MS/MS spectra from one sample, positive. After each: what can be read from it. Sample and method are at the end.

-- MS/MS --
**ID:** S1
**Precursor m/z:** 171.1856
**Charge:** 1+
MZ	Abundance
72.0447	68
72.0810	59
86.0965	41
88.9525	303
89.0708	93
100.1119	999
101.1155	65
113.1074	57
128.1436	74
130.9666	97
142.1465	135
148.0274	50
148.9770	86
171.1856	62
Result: Likely formula C10H22N2 ([M+H]+, ion C10H23N2+). RT 3.5 min.
Candidates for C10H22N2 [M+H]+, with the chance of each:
- N,N,N',N'-tetraethylethene-1,2-diamine, CCN(C=CN(CC)CC)CC 0.17
- none of these 0.83

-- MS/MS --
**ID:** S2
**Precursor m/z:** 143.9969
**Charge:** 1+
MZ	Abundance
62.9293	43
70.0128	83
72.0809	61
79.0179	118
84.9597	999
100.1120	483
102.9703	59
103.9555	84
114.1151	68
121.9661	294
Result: Likely inorganic or metal-containing ion. This scan alone may not settle the call. RT 3.6 min.

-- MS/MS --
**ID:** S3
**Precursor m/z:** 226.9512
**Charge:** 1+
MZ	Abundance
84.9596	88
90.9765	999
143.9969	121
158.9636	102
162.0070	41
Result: Likely inorganic or metal-containing ion. RT 3.6 min.

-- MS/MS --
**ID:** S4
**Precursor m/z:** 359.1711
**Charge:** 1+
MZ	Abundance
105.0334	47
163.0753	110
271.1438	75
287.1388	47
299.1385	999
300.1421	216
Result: Formula candidates: C18H23N4O4+ 0.55. Top candidate: [M+H]+ of C18H22N4O4. RT 3.6 min.

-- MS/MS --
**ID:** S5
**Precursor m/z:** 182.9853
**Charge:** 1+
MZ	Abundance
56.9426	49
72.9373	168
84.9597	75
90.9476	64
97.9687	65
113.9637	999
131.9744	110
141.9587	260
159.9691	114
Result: Likely inorganic or metal-containing ion. RT 3.6 min.

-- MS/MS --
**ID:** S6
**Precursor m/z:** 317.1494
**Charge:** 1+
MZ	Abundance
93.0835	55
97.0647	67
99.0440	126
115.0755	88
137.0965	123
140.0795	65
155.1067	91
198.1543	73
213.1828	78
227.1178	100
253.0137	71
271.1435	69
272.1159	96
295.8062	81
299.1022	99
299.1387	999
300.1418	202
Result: Neutral losses: H2O to 299.1387. Likely formula C17H20N2O4 ([M+H]+, ion C17H21N2O4+). RT 3.6 min.

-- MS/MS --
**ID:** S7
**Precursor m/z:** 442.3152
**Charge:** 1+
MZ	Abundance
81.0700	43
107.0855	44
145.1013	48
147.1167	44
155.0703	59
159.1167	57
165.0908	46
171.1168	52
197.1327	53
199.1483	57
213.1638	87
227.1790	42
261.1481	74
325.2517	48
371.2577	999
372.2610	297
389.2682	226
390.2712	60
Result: Tentatively alpha-Phocaecholic acid, CC(CC(O)C(=O)O)C1CCC2C3C(O)CC4CC(O)CCC4(C)C3CC(O)C12C or a related isomer (C24H40O6, [M+NH4]+). Class: Steroids and steroid derivatives. RT 3.7 min.
Candidates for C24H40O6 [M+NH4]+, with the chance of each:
- alpha-Phocaecholic acid, CC(CC(O)C(=O)O)C1CCC2C3C(O)CC4CC(O)CCC4(C)C3CC(O)C12C 0.30
- CC(CC(O)C(=O)O)C1CC(O)C2C3C(O)CC4CC(O)CCC4(C)C3CCC12C 0.11
- 1b,3a,7b-Trihydroxy-5b-cholanoic acid, CC12CCC3C(C(O)CC4CC(O)CC(O)C43C)C1CCC2C(O)CCCC(=O)O 0.08
- CC(CCC(=O)O)C1CCC2C3C(O)CC4CC(O)CCC4(CO)C3CC(O)C12C 0.04
- CC(CCC(=O)O)C1(O)CCC2C3C(O)CC4CC(O)CCC4(C)C3CC(O)C21C 0.03
- none of these 0.44

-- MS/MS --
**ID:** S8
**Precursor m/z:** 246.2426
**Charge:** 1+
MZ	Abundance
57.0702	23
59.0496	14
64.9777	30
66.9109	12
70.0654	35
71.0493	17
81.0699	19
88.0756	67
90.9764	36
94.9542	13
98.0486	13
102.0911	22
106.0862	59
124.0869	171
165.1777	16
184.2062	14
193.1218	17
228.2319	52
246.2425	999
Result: Neutral losses: H2O to 228.2319. Assigned ions: 228.2319 C14H30NO+, 81.0699 C6H9+, 57.0702 C4H9+. Ion formula C14H32NO2+; adduct and structure open. Class: Fatty Acyls. RT 3.7 min.

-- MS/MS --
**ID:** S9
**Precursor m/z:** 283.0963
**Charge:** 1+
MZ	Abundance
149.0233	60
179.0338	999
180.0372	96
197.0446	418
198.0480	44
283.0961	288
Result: Fragment formulas: 179.0338 C9H7O4+, 149.0233 C8H5O3+. Likely formula C17H14O4 ([M+H]+, ion C17H15O4+). RT 3.7 min.

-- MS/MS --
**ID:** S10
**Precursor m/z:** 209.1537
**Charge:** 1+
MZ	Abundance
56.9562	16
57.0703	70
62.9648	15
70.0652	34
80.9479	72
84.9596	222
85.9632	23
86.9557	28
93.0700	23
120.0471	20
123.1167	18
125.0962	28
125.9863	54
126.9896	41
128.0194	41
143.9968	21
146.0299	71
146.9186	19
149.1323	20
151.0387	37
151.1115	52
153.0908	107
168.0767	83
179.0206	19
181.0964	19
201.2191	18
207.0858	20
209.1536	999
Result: Neutral losses: C4H8 to 153.0908. Low-mass fragments fit 151.1115 C10H15O+, 149.1323 C11H17+, 125.0962 C8H13O+, 93.0700 C7H9+, 57.0703 C4H9+. RT 3.7 min.

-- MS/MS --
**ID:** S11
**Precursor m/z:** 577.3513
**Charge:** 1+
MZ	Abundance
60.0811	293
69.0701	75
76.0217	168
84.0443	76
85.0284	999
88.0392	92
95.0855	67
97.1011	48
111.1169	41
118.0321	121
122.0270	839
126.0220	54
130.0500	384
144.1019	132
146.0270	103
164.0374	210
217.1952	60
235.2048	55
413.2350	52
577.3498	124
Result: Best ion formula, uncertain: C28H53N2O8S+. Another ion of the same compound would help confirm this. RT 3.7 min.

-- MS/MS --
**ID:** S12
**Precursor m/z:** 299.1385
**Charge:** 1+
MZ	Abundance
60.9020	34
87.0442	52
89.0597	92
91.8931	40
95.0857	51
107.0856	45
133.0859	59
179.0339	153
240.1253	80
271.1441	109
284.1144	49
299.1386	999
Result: Neutral losses: CO to 271.1441. Best ion formula, uncertain: C17H19N2O3+. This scan alone may not settle the call. RT 3.8 min.

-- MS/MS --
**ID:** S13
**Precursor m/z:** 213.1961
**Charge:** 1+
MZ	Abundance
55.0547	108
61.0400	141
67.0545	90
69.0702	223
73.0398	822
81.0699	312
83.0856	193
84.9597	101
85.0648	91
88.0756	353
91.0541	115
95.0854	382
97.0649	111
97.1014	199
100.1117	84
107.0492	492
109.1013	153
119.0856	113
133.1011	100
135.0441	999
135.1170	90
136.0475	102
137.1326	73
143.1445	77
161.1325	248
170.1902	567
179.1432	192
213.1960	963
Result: Neutral losses: HNCO to 170.1902. Likely formula C12H24N2O ([M+H]+, ion C12H25N2O+). This scan alone may not settle the call. RT 3.8 min.

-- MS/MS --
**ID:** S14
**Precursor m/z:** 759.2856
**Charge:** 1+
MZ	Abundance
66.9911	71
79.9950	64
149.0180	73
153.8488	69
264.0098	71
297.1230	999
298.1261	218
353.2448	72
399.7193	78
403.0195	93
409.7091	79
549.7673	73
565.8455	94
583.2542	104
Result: Neutral losses: C6H8O6 to 583.2542. Likely formula C39H42N4O12 ([M+H]+, ion C39H43N4O12+). Class: Tetrapyrroles and derivatives. This scan alone may not settle the call. RT 3.8 min.

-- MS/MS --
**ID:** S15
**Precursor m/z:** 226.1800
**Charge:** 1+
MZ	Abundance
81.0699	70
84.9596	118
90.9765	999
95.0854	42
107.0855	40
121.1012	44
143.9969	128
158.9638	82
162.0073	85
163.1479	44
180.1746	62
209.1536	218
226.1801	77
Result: Neutral losses: NH3 to 209.1536. Peaks explained: 209.1536 C13H21O2+, 180.1746 C12H22N+, 81.0699 C6H9+. Best ion formula, uncertain: C13H24NO2+. Some main peaks are unassigned, so the spectrum may be mixed. RT 3.8 min.

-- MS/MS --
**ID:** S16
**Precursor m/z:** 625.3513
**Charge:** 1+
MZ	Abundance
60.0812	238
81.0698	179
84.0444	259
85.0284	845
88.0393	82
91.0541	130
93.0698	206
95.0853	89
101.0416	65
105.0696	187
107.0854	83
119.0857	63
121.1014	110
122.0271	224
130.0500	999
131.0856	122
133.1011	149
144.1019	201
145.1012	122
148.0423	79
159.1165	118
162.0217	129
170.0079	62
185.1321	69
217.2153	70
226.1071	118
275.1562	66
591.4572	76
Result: Low-mass fragments fit 130.0500 C5H8NO3+, 93.0698 C7H9+, 85.0284 C4H5O2+, 84.0444 C4H6NO+, 60.0812 C3H10N+. RT 3.9 min.

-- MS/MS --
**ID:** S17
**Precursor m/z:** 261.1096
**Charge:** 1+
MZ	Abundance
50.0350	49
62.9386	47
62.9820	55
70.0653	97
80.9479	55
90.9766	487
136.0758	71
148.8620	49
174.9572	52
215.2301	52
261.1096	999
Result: Likely inorganic or metal-containing ion. RT 3.9 min.

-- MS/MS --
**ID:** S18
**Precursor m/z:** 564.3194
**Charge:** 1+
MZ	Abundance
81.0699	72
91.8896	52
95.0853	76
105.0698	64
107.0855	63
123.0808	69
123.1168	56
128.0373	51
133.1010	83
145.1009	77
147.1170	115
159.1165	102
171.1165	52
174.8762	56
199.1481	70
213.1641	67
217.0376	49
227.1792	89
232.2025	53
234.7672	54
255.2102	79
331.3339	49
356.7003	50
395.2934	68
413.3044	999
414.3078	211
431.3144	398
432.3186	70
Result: Assigned ions: 227.1792 C17H23+, 159.1165 C12H15+, 147.1170 C11H15+, 133.1010 C10H13+. Likely formula C27H46O9S ([M+NH4]+, ion C27H50NO9S+). RT 3.9 min.

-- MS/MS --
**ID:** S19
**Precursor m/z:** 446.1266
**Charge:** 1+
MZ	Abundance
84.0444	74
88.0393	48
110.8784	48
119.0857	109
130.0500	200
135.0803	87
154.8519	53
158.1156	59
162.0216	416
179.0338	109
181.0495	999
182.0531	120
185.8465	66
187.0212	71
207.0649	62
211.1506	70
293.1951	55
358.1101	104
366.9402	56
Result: Formula candidates: C22H24NO7S+ 0.52. Top candidate: [M+H]+ of C22H23NO7S. Assuming C22H24NO7S+: fragments: 181.0495 C9H9O4+, 179.0338 C9H7O4+, 162.0216 C5H8NO3S+, 130.0500 C5H8NO3+. RT 3.9 min.

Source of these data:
Sample origin: Mus sp.
Acquired on: Q Exactive
Sample metadata: material: large intestine lumen contents
Study: Mice GI lumen contents
Tags: Metabolomics, Mice, Mice GI contents
